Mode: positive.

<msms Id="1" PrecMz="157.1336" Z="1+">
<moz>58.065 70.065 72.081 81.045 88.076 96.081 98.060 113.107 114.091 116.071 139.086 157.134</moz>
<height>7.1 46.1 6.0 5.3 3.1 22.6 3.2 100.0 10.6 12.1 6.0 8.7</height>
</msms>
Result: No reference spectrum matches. No confident formula. By mass alone: 114.091 C6H12NO+, 113.107 C6H13N2+, 96.081 C6H10N+, 72.081 C4H10N+, 70.065 C4H8N+, 58.065 C3H8N+. Observed at 8.4 min.

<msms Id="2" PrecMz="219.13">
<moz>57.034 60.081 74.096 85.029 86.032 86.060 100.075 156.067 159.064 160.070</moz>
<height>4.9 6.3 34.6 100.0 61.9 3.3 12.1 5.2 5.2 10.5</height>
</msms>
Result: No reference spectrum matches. No confident formula. By mass alone: 74.096 C4H12N+, 60.081 C3H10N+. Observed at 8.4 min.

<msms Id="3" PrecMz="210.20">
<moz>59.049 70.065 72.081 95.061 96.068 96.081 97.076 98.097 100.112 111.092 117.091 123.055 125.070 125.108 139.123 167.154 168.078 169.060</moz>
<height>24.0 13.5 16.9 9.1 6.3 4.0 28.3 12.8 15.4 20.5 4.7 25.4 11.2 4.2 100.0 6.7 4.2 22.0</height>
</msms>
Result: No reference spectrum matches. No confident formula. Observed at 8.5 min.

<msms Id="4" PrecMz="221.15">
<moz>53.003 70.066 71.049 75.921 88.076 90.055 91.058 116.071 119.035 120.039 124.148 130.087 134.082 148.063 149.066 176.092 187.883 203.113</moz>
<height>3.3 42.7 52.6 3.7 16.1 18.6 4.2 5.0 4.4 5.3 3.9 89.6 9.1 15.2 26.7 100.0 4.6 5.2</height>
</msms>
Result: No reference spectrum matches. No confident formula. By mass alone: 134.082 C5H12NO3+, 130.087 C6H12NO2+, 116.071 C5H10NO2+, 90.055 C3H8NO2+, 88.076 C4H10NO+, 71.049 C4H7O+, 70.066 C4H8N+. Observed at 8.5 min.

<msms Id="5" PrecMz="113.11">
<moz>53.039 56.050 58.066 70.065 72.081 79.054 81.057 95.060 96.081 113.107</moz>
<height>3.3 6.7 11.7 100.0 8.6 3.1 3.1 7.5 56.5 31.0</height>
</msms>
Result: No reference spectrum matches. No confident formula. Observed at 8.5 min.

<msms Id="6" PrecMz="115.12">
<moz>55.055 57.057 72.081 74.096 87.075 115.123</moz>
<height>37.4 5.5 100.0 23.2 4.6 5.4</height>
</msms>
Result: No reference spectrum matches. No confident formula. Observed at 8.5 min.

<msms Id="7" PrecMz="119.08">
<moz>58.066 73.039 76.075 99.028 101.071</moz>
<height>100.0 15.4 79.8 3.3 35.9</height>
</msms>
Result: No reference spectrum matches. No confident formula. By mass alone: 101.071 C4H9N2O+, 76.075 C3H10NO+, 73.039 C2H5N2O+, 58.066 C3H8N+. Observed at 8.5 min.

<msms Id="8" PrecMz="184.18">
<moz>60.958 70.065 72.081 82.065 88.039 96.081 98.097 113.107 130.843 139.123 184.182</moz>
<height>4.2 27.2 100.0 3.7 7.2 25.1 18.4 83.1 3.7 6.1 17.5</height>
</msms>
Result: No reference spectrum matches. No confident formula. By mass alone: 139.123 C8H15N2+, 98.097 C6H12N+, 96.081 C6H10N+, 72.081 C4H10N+, 70.065 C4H8N+. Observed at 8.6 min.

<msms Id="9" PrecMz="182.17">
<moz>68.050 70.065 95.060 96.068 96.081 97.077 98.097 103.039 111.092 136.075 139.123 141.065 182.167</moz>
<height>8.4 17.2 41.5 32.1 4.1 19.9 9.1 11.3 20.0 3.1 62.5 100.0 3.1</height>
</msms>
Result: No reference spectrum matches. No confident formula. Observed at 8.6 min.

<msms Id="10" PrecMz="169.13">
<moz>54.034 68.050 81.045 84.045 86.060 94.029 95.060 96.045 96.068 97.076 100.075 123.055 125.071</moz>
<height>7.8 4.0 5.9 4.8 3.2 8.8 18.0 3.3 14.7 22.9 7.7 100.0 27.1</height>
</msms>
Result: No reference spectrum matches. No confident formula. By mass alone: 97.076 C5H9N2+, 95.060 C5H7N2+. Observed at 8.6 min.

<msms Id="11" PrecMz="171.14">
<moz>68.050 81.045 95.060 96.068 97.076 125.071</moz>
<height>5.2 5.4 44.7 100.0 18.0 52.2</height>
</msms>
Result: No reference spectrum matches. No confident formula. Observed at 8.6 min.

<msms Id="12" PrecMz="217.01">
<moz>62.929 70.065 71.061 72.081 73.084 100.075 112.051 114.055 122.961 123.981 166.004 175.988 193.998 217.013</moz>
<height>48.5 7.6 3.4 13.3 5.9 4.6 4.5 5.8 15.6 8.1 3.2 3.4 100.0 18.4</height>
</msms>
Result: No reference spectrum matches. No confident formula. Observed at 8.6 min.

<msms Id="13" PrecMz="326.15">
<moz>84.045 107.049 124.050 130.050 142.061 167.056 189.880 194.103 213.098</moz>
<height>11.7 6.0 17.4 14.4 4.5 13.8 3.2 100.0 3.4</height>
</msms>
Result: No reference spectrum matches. No confident formula. By mass alone: 130.050 C5H8NO3+, 124.050 C5H6N3O+, 107.049 C7H7O+, 84.045 C4H6NO+. Observed at 8.6 min.

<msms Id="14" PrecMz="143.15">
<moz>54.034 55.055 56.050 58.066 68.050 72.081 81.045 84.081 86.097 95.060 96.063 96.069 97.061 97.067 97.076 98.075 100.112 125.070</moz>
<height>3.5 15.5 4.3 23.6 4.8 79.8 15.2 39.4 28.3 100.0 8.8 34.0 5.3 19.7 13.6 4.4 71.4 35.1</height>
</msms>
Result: The ion at 72.081 would be the monomer if this is a proton-bound dimer. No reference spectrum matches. No confident formula. Observed at 8.6 min.

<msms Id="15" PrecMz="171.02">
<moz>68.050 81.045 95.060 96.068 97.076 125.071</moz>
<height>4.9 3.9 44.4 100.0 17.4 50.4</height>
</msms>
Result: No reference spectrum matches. No confident formula. By mass alone: 95.060 C5H7N2+. Observed at 8.6 min.

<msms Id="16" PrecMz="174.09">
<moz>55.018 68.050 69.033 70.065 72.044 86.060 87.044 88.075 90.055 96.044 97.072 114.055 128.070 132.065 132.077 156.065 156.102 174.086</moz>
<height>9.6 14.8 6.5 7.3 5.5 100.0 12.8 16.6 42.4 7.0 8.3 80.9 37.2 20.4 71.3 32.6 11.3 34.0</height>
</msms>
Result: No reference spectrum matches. No confident formula. By mass alone: 96.044 C5H6NO+, 86.060 C4H8NO+, 72.044 C3H6NO+, 70.065 C4H8N+, 69.033 C4H5O+, 68.050 C4H6N+, 55.018 C3H3O+. Observed at 8.6 min.

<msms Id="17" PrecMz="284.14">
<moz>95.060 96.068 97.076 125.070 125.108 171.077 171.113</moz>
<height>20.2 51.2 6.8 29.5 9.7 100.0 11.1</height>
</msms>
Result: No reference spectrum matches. No confident formula. By mass alone: 125.108 C7H13N2+, 97.076 C5H9N2+, 95.060 C5H7N2+. Observed at 8.7 min.

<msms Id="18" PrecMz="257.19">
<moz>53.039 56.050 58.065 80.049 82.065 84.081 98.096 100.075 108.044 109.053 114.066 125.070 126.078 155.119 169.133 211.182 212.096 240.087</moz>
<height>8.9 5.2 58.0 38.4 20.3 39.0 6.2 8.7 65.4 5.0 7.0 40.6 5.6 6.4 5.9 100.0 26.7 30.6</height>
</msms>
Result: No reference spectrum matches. No confident formula. By mass alone: 56.050 C3H6N+, 53.039 C4H5+. Observed at 8.7 min.

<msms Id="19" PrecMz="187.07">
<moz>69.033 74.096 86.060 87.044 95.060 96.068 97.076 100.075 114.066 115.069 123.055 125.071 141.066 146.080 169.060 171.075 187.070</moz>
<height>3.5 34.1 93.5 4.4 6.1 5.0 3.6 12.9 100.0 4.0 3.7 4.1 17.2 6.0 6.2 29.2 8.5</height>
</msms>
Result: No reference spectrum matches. No confident formula. By mass alone: 169.060 C7H9N2O3+, 141.066 C6H9N2O2+, 114.066 C4H8N3O+, 100.075 C5H10NO+, 95.060 C5H7N2+, 86.060 C4H8NO+. Observed at 8.7 min.

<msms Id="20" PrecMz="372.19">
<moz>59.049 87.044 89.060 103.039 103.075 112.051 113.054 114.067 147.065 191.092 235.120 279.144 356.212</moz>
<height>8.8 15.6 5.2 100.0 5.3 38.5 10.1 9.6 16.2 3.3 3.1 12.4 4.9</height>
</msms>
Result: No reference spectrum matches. No confident formula. By mass alone: 112.051 C4H6N3O+, 103.075 C5H11O2+, 103.039 C4H7O3+, 89.060 C4H9O2+, 87.044 C4H7O2+, 59.049 C3H7O+. Observed at 8.7 min.

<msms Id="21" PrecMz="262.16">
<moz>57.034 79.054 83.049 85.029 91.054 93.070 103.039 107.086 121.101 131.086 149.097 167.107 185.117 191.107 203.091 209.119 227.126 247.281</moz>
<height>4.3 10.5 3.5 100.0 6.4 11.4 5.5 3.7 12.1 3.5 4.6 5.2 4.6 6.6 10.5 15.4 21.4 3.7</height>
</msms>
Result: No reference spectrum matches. No confident formula. By mass alone: 91.054 C7H7+, 85.029 C4H5O2+, 79.054 C6H7+. Observed at 8.7 min.

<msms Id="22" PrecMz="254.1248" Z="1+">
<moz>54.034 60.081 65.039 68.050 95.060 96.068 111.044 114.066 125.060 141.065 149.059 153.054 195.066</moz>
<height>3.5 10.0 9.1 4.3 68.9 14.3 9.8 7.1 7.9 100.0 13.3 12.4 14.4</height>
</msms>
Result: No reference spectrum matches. No confident formula. By mass alone: 141.065 C6H9N2O2+, 114.066 C4H8N3O+, 95.060 C5H7N2+, 65.039 C5H5+, 60.081 C3H10N+. Observed at 8.7 min.

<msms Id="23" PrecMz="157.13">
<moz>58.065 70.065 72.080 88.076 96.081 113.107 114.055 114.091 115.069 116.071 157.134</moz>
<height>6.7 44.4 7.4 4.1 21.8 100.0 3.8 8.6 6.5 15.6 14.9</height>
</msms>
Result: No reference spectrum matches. No confident formula. By mass alone: 113.107 C6H13N2+. Observed at 8.7 min.

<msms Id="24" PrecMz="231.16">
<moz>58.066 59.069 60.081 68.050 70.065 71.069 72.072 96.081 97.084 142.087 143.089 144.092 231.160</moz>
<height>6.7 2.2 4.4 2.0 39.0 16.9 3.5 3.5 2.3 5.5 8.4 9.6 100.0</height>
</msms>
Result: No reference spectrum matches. No confident formula. By mass alone: 96.081 C6H10N+, 70.065 C4H8N+, 68.050 C4H6N+, 60.081 C3H10N+, 58.066 C3H8N+. Observed at 8.7 min.

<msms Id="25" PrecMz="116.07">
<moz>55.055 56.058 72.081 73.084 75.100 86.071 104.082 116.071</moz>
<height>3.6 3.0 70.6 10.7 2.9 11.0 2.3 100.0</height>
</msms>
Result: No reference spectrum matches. No confident formula. By mass alone: 86.071 C3H8N3+, 72.081 C4H10N+, 55.055 C4H7+. Observed at 8.7 min.

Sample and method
Sample origin: Homo sapiens
MS platform: Q Exactive
Smoking: ExSmoker
Clinical group: resistant hypertension patients
Method: pHILIC, Q Exactive, positive mode MS/MS
Material: urine
Extract: chloroform/methanol/water (1:3:1)
Project: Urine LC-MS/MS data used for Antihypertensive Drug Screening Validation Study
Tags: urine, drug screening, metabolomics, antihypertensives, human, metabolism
